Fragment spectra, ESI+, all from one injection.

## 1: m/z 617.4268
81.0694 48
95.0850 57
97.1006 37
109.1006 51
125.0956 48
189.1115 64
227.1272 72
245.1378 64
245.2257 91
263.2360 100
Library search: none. Ranked ion formulas (unconfirmed): C33H61O10+ (100% of fragment height). Low-mass fragments fit 125.0956 C8H13O+, 109.1006 C8H13+, 97.1006 C7H13+, 95.0850 C7H11+, 81.0694 C6H9+. It comes off at 548 s.

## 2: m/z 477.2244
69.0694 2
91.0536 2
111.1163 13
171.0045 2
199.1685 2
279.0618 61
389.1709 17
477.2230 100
Tentatively CC(C)C(=O)OCC(C)(C)C(OC(=O)c1ccccc1C(=O)OCc1ccccc1)C(C)C or a related isomer (C27H34O6, [M+Na]+). Likely class: Benzene and substituted derivatives. It comes off at 625 s.
Possible structures for C27H34O6 [M+Na]+ (probability): 0.56 CC(C)C(=O)OCC(C)(C)C(OC(=O)c1ccccc1C(=O)OCc1ccccc1)C(C)C | 0.08 CCCC(=O)OCC(C)(C)C(OC(=O)c1ccccc1C(=O)OCc1ccccc1)C(C)C | 0.03 CC(C)C(=O)OC(C(C)C)C(C)(C)COC(=O)c1ccccc1C(=O)OCc1ccccc1 (in silico) | 0.33 something else
Fragment ions: 111.1163 = C8H15+ | 279.0618 = C15H12NaO4+ | 389.1709 = C23H26NaO4+ | 477.2230 = C27H34NaO6+ precursor

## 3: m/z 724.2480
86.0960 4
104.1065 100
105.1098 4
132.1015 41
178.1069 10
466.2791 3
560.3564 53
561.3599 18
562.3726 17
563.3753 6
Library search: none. No formula scored well. Low-mass fragments fit 132.1015 C6H14NO2+, 104.1065 C5H14NO+. Commonly read as 104.1065 (choline), though other structures fit. It comes off at 541 s.

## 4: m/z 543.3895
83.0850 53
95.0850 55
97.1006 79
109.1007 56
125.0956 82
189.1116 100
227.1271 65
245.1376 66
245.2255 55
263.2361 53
Tentative composition C30H55O8+. It comes off at 564 s.
Fragment ions: 83.0850 = C6H11+ | 95.0850 = C7H11+ | 97.1006 = C7H13+ | 109.1007 = C8H13+ | 125.0956 = C8H13O+ | 189.1116 = C9H17O4+ | 227.1271 = C12H19O4+ | 245.1376 = C12H21O5+ | 245.2255 = C18H29+ | 263.2361 = C18H31O+

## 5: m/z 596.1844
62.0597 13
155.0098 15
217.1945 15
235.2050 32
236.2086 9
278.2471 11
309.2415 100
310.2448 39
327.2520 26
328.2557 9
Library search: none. No formula scored well. Low-mass fragments fit 62.0597 C2H8NO+. It comes off at 485 s.

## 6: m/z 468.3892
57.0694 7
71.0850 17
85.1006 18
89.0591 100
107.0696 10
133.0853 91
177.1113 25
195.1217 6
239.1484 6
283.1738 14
Ion C24H54NO7+, likely [M+NH4]+ of C24H50O7; structure open. Likely class: Organooxygen compounds. It comes off at 653 s.
Possible structures for C24H50O7 [M+NH4]+ (probability): 0.38 Hexaethylene glycol monododecyl ether, CCCCCCCCCCCCOCCOCCOCCOCCOCCOCCO | 0.05 CCCCCCCCCCC(C)OCCOCCOCCOCCOCCOCCO (in silico) | 0.57 something else
Fragment ions: 57.0694 = C4H9+ | 71.0850 = C5H11+ | 85.1006 = C6H13+ | 107.0696 = C4H11O3+ | 195.1217 = C8H19O5+ | 239.1484 = C10H23O6+ | 283.1738 = C12H27O7+

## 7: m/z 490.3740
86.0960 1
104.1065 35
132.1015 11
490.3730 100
Likely LDGCC 16:0, CCCCCCCCCCCCCCCC(=O)OCC(O)COC(OCC[N+](C)(C)C)C(=O)[O-] or a close isomer (C26H51NO7, [M+H]+). It comes off at 554 s.
Possible structures for C26H51NO7 [M+H]+ (probability): 0.84 LDGCC 16:0, CCCCCCCCCCCCCCCC(=O)OCC(O)COC(OCC[N+](C)(C)C)C(=O)[O-] | 0.16 something else
Fragment ions: 104.1065 = C5H14NO+ | 132.1015 = C6H14NO2+ | 490.3730 = C26H52NO7+ precursor

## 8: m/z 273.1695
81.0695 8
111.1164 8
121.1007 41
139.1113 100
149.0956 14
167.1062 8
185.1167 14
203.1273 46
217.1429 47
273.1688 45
Ion C14H25O5+, likely [M+H]+ of C14H24O5; structure open. It comes off at 382 s.
Possible structures for C14H24O5 [M+H]+ (probability): 0.10 10-[(E)-4-hydroxybut-2-enoxy]-10-oxodecanoic acid, O=C(O)CCCCCCCCC(=O)OCC=CCO | 0.90 something else
Fragment ions: 81.0695 = C6H9+ | 111.1164 = C8H15+ | 121.1007 = C9H13+ | 139.1113 = C9H15O+ | 149.0956 = C10H13O+ | 167.1062 = C10H15O2+ | 185.1167 = C10H17O3+ | 203.1273 = C10H19O4+ | 217.1429 = C11H21O4+ | 273.1688 = C14H25O5+ precursor

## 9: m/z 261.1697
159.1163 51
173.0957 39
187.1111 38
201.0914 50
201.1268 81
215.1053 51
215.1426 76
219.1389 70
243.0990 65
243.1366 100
Tentative composition C13H25O5+. This ion alone may not settle the call. It comes off at 380 s.

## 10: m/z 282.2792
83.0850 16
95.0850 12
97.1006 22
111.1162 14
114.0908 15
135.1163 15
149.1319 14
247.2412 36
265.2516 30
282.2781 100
A weak lead: FA 18:1 amide, C18H35NO, [M+H]+. It comes off at 633 s.
Fragment ions: 83.0850 = C6H11+ | 95.0850 = C7H11+ | 97.1006 = C7H13+ | 111.1162 = C8H15+ | 114.0908 = C6H12NO+ | 135.1163 = C10H15+ | 149.1319 = C11H17+ | 247.2412 = C18H31+ | 265.2516 = C18H33O+ | 282.2781 = C18H36NO+ precursor

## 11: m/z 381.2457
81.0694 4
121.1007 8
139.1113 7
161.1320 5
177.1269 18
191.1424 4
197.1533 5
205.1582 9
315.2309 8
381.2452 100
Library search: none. Ranked ion formulas (unconfirmed): C22H37O3S+ (100% of fragment height). If C22H37O3S+: assigned ions: 315.2309 C21H31O2+, 205.1582 C14H21O+, 197.1533 C12H21O2+, 191.1424 C13H19O+, 177.1269 C12H17O+, 161.1320 C12H17+, 139.1113 C9H15O+, 121.1007 C9H13+, 81.0694 C6H9+. It comes off at 414 s.

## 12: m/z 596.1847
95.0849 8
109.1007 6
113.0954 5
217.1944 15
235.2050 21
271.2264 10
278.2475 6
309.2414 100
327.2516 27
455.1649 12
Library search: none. No formula scored well. Mass differences fit C2H8NO4P to 455.1649. Low-mass fragments fit 113.0954 C7H13O+, 109.1007 C8H13+, 95.0849 C7H11+. It comes off at 474 s.

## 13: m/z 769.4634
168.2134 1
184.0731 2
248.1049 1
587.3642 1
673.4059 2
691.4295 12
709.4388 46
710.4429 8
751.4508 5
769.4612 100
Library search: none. No formula scored well. Mass differences fit H2O to 751.4508, C2H4O2 to 709.4388. It comes off at 457 s.

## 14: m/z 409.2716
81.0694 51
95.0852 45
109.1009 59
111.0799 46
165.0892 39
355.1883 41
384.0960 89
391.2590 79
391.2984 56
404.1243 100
Tentative composition C25H38NaO3+. This ion alone may not settle the call. It comes off at 581 s.

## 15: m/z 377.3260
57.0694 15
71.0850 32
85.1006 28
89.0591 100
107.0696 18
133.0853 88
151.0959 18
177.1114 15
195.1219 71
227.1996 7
Tentatively 2-[2-[2-(2-tridecoxyethoxy)ethoxy]ethoxy]ethanol, CCCCCCCCCCCCCOCCOCCOCCOCCO or a related isomer (C21H44O5, [M+H]+). Likely class: Organooxygen compounds. It comes off at 614 s.
Possible structures for C21H44O5 [M+H]+ (probability): 0.58 2-[2-[2-(2-tridecoxyethoxy)ethoxy]ethoxy]ethanol, CCCCCCCCCCCCCOCCOCCOCCOCCO | 0.42 something else
Fragment ions: 57.0694 = C4H9+ | 71.0850 = C5H11+ | 85.1006 = C6H13+ | 107.0696 = C4H11O3+ | 151.0959 = C6H15O4+ | 195.1219 = C8H19O5+

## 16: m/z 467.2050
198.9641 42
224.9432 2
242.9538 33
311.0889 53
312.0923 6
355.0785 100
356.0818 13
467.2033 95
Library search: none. Ranked ion formulas (unconfirmed): C19H35N2O9S+ (78% of fragment height). It comes off at 627 s.

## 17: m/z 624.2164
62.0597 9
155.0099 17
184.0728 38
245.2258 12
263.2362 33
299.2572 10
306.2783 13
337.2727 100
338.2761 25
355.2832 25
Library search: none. No formula scored well. Low-mass fragments fit 62.0597 C2H8NO+. It comes off at 517 s.

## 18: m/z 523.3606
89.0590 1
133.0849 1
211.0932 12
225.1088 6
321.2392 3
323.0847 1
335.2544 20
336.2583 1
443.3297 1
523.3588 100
Tentative composition C28H52NaO7+. It comes off at 615 s.
Fragment ions: 211.0932 = C9H16NaO4+ | 225.1088 = C10H18NaO4+ | 321.2392 = C18H34NaO3+ | 335.2544 = C19H36NaO3+ | 523.3588 = C28H52NaO7+ precursor

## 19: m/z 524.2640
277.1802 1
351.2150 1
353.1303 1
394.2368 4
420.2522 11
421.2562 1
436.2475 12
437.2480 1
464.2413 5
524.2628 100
Tentative composition C30H38NO7+. It comes off at 407 s.
Fragment ions: 351.2150 = C20H31O5+ | 394.2368 = C25H32NO3+ | 420.2522 = C27H34NO3+ | 436.2475 = C27H34NO4+ | 464.2413 = C28H34NO5+ | 524.2628 = C30H38NO7+ precursor

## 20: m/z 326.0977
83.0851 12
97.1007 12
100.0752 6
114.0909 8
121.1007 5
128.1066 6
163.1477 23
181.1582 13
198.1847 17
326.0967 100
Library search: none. No formula scored well. Low-mass fragments fit 128.1066 C7H14NO+, 121.1007 C9H13+, 114.0909 C6H12NO+, 100.0752 C5H10NO+, 97.1007 C7H13+, 83.0851 C6H11+. It comes off at 552 s.

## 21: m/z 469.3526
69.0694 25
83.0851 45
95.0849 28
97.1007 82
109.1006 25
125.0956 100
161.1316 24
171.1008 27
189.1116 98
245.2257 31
Tentative composition C27H49O6+. This spectrum alone may not be enough to confirm it. It comes off at 583 s.
Fragment ions: 69.0694 = C5H9+ | 83.0851 = C6H11+ | 95.0849 = C7H11+ | 97.1007 = C7H13+ | 109.1006 = C8H13+ | 125.0956 = C8H13O+ | 161.1316 = C12H17+ | 171.1008 = C9H15O3+ | 189.1116 = C9H17O4+ | 245.2257 = C18H29+

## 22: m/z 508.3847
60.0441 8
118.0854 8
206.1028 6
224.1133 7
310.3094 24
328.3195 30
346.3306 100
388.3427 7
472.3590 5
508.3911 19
A weak lead: HexSPB 20:0;O3, C26H53NO8, [M+H]+. It comes off at 518 s.
Fragment ions: 60.0441 = C2H6NO+ | 118.0854 = C5H12NO2+ | 310.3094 = C20H40NO+ | 328.3195 = C20H42NO2+ | 346.3306 = C20H44NO3+

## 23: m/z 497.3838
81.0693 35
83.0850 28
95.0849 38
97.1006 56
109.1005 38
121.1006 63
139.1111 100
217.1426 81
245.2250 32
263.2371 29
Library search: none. Ranked ion formulas (unconfirmed): C29H53O6+ (84% of fragment height). Top candidate: [M+H]+ of C29H52O6. If C29H53O6+: fragments: 245.2250 C18H29+, 217.1426 C11H21O4+, 139.1111 C9H15O+, 121.1006 C9H13+, 109.1005 C8H13+, 97.1006 C7H13+, 95.0849 C7H11+, 83.0850 C6H11+, 81.0693 C6H9+. It comes off at 628 s.

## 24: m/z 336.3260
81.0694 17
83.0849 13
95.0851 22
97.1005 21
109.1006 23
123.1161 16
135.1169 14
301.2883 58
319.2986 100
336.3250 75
A weak lead: FA 22:2 amide, C22H41NO, [M+H]+. It comes off at 666 s.
Fragment ions: 81.0694 = C6H9+ | 83.0849 = C6H11+ | 95.0851 = C7H11+ | 97.1005 = C7H13+ | 109.1006 = C8H13+ | 123.1161 = C9H15+ | 135.1169 = C10H15+ | 301.2883 = C22H37+ | 319.2986 = C22H39O+ | 336.3250 = C22H42NO+ precursor

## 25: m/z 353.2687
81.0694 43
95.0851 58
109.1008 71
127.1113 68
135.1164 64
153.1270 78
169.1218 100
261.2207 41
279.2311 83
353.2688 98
A weak lead: MG 18:2;O, C21H38O5, [M+H-H2O]+. It comes off at 580 s.
Fragment ions: 81.0694 = C6H9+ | 95.0851 = C7H11+ | 109.1008 = C8H13+ | 127.1113 = C8H15O+ | 135.1164 = C10H15+ | 153.1270 = C10H17O+ | 169.1218 = C10H17O2+ | 261.2207 = C18H29O+ | 279.2311 = C18H31O2+ | 353.2688 = C21H37O4+ precursor

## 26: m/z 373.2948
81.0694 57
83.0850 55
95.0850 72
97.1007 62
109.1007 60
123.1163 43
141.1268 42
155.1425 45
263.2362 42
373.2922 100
A weak lead: MG 18:1;O, C21H40O5, [M+H]+. It comes off at 519 s.
Fragment ions: 81.0694 = C6H9+ | 83.0850 = C6H11+ | 95.0850 = C7H11+ | 97.1007 = C7H13+ | 109.1007 = C8H13+ | 123.1163 = C9H15+ | 141.1268 = C9H17O+ | 155.1425 = C10H19O+ | 263.2362 = C18H31O+ | 373.2922 = C21H41O5+ precursor

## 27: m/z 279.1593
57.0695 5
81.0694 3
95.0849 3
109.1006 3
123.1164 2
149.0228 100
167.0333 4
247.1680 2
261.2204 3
Tentatively Dibutyl phthalate, CCCCOC(=O)c1ccccc1C(=O)OCCCC or a related isomer (C16H22O4, [M+H]+). Likely class: Benzene and substituted derivatives. It comes off at 582 s.
Possible structures for C16H22O4 [M+H]+ (probability): 0.51 Dibutyl phthalate, CCCCOC(=O)c1ccccc1C(=O)OCCCC | 0.07 Diisobutyl phthalate, CC(C)COC(=O)c1ccccc1C(=O)OCC(C)C | 0.05 MEHP, CCCCC(CC)COC(=O)c1ccccc1C(=O)O | 0.37 something else
Fragment ions: 57.0695 = C4H9+ | 149.0228 = C8H5O3+ | 167.0333 = C8H7O4+

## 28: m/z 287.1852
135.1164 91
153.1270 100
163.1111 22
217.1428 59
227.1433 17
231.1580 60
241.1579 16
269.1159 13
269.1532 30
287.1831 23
The ion is C15H27O5+. This scan alone may not settle the call. It comes off at 416 s.
Fragment ions: 135.1164 = C10H15+ | 153.1270 = C10H17O+ | 217.1428 = C11H21O4+ | 231.1580 = C12H23O4+ | 287.1831 = C15H27O5+ precursor

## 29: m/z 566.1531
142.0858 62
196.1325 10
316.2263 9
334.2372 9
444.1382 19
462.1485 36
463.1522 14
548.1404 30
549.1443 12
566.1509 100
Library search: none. Ranked ion formulas (unconfirmed): C28H34KNO5PS+ (88% of fragment height). Mass differences fit H2O to 548.1404. Low-mass fragments fit 142.0858 C7H12NO2+. It comes off at 399 s.

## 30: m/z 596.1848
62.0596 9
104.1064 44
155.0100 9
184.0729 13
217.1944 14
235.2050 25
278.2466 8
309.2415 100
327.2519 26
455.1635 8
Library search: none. No formula scored well. Low-mass fragments fit 104.1064 C5H14NO+, 62.0596 C2H8NO+. Commonly read as 104.1064 (choline), though other structures fit. It comes off at 487 s.

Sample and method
Source given for the study: environmental samples
Acquired on: LTQ Orbitrap Elite
Run details: latitude and longitude as deposited: 32.58 N, 117.13 W; setting: surf zone; material: seawater or river water; extract: PPL solid-phase extraction; site: Imperial Beach; method: LC-MS/MS positive mode, LTQ Orbitrap Elite
Study: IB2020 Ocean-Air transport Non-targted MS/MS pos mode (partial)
